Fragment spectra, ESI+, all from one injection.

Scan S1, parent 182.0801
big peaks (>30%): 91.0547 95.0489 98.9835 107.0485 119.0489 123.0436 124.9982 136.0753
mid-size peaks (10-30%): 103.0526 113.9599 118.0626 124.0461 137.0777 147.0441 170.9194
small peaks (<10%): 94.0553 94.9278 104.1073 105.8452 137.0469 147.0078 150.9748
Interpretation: Assigned ions: 136.0753 C8H10NO+, 119.0489 C8H7O+, 91.0547 C7H7+. [M+H]+ of C9H11NO3, probably Tyrosine, NC(Cc1ccc(O)cc1)C(=O)O. Estimated probability 0.86. RT 24 s.
Possible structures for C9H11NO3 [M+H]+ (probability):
Tyrosine, NC(Cc1ccc(O)cc1)C(=O)O: 86%
none of these: 14%

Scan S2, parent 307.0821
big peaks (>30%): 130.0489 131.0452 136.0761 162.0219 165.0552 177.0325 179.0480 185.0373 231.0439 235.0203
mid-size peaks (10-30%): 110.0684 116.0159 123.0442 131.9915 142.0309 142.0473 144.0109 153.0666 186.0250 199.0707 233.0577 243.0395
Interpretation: By mass alone: 136.0761 C8H10NO+. Often a marker: 136.0761 (tyrosine immonium); isomers are possible. RT 23 s.

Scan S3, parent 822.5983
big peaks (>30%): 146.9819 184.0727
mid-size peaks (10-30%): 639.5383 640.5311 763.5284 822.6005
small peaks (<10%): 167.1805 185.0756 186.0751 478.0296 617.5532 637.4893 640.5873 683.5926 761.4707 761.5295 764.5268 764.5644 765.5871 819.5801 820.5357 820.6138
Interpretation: Fragments: 763.5284 C44H76O8P+, 683.5926 C45H79O4+, 640.5311 C41H70NO4+. Tentative composition C47H85NO8P+. RT 730 s.

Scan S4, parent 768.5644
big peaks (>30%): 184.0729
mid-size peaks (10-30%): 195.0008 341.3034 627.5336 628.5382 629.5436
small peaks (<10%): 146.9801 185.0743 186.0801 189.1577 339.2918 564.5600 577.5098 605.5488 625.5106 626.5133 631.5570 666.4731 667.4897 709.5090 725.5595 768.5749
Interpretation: Tentatively the lipid SM 37:6;O3 (C42H75N2O7P, [M+NH4]+). Estimated probability 0.56. RT 759 s.

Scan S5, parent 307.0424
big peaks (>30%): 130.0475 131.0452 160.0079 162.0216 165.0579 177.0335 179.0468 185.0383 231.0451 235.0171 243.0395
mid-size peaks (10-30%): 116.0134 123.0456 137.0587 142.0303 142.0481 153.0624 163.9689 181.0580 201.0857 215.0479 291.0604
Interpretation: Unknown. RT 24 s.

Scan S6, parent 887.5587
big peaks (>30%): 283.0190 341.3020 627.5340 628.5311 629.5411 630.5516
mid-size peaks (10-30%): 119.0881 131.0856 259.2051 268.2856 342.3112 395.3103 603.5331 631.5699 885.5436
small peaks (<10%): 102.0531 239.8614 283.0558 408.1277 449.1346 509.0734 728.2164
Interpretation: Fragments: 627.5340 C41H71O4+, 341.3020 C21H41O3+. Likely formula C47H83O13P ([M+H]+, ion C47H84O13P+). Estimated probability 0.76. RT 618 s.

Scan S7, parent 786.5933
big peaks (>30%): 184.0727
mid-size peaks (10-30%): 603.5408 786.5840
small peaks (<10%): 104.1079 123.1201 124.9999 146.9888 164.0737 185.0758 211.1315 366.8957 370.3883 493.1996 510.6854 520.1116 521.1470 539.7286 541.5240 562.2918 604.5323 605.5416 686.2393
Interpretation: Fragments: 211.1315 C12H19O3+, 124.9999 C2H6O4P+, 104.1079 C5H14NO+. Tentatively the lipid PC 36:2 (C44H85NO8P, [M]+). Estimated probability 0.56. RT 530 s.

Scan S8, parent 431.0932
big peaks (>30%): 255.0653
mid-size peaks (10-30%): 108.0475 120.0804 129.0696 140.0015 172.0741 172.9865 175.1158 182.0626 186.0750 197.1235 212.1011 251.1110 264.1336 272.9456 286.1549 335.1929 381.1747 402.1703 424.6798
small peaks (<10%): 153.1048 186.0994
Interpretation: By mass alone: 129.0696 C10H9+, 120.0804 C8H10N+. RT 199 s.

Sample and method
Organism: Mus musculus
Acquired on: maXis
Study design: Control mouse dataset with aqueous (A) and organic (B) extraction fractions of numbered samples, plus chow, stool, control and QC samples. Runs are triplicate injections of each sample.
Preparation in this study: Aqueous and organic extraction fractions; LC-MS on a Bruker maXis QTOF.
Extract: aqueous
Data set: Mouse dataset
